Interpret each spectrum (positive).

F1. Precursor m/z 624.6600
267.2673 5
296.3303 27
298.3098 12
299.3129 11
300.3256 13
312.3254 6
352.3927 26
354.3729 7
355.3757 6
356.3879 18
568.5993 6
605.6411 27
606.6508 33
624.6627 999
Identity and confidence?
Reads as inorganic or metal-containing ion. A better scan would help confirm this. (p = 0.78). RT = 4050 s

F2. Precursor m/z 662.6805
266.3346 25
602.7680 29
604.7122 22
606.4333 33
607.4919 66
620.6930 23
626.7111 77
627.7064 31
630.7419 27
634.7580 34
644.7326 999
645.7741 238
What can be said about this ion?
Reads as inorganic or metal-containing ion. (p = 0.65). RT = 4092 s

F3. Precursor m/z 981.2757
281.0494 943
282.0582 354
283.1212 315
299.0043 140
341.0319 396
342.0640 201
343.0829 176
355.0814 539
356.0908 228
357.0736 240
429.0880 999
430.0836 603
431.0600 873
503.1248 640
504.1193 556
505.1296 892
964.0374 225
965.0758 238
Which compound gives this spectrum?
Reads as siloxane background ion. A better scan would help confirm this. (p = 0.93). RT = 4102 s

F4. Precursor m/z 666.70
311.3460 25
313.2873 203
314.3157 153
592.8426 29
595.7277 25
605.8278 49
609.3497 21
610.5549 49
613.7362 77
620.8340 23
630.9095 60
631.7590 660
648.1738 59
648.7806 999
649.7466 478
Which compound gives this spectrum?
Reads as inorganic or metal-containing ion. (p = 0.65). RT = 4143 s

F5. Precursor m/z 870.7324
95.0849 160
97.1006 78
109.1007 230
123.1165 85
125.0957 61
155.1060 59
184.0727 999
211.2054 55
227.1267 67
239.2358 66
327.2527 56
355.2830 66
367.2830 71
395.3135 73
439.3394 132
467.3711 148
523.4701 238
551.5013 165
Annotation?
Small ions: 155.1060 C9H15O2+, 125.0957 C8H13O+, 123.1165 C9H15+, 109.1007 C8H13+, 97.1006 C7H13+, 95.0849 C7H11+. RT = 4160 s

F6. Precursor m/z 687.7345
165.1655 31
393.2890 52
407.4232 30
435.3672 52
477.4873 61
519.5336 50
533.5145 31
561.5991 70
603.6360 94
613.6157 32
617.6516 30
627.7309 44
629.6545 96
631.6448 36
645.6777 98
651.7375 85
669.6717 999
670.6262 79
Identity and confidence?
Reads as inorganic or metal-containing ion. (p = 0.65). RT = 4241 s

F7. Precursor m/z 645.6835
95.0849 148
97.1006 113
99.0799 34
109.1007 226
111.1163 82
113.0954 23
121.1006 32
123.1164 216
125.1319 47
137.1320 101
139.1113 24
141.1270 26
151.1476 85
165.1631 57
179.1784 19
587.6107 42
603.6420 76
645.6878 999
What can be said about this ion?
Small ions: 165.1631 C12H21+, 151.1476 C11H19+, 141.1270 C9H17O+, 139.1113 C9H15O+, 137.1320 C10H17+, 125.1319 C9H17+, 123.1164 C9H15+, 121.1006 C9H13+, 111.1163 C8H15+, 109.1007 C8H13+, 99.0799 C6H11O+, 97.1006 C7H13+, 95.0849 C7H11+. RT = 4243 s

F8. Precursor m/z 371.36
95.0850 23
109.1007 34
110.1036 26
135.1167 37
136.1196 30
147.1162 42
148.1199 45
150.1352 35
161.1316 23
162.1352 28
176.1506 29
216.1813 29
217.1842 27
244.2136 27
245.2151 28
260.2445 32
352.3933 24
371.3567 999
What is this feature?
Small ions: 161.1316 C12H17+, 147.1162 C11H15+, 135.1167 C10H15+, 109.1007 C8H13+, 95.0850 C7H11+. RT = 4369 s

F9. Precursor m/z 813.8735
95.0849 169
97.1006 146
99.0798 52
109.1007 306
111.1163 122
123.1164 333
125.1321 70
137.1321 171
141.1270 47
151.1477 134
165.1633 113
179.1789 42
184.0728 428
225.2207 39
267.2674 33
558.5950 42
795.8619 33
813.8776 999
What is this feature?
Small ions: 165.1633 C12H21+, 151.1477 C11H19+, 141.1270 C9H17O+, 137.1321 C10H17+, 125.1321 C9H17+, 123.1164 C9H15+, 111.1163 C8H15+, 109.1007 C8H13+, 97.1006 C7H13+, 95.0849 C7H11+. RT = 4474 s

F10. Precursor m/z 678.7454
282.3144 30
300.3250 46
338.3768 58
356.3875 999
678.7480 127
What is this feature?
No confident match or formula. RT = 4592 s

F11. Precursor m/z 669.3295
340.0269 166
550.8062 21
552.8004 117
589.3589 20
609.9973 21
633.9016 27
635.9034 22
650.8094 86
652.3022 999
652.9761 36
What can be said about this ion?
Not annotated. RT = 4626 s

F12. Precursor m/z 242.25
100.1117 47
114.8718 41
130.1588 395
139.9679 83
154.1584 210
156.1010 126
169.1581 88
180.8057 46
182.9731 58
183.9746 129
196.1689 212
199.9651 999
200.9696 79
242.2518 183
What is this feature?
Unknown. RT = 4925 s

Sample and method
Organism: Homo sapiens
Acquired on: LTQ Orbitrap Velos
Preparation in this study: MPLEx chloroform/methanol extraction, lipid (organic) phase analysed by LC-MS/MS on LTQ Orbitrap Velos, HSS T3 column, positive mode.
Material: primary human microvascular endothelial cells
Time: 12 h
Treatment: mock infection
Extract: MPLEx chloroform phase (lipids)
Method: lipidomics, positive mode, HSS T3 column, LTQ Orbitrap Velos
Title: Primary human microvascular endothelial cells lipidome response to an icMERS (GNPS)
Keywords: omics, lipidomics, MERS-CoV
Accession: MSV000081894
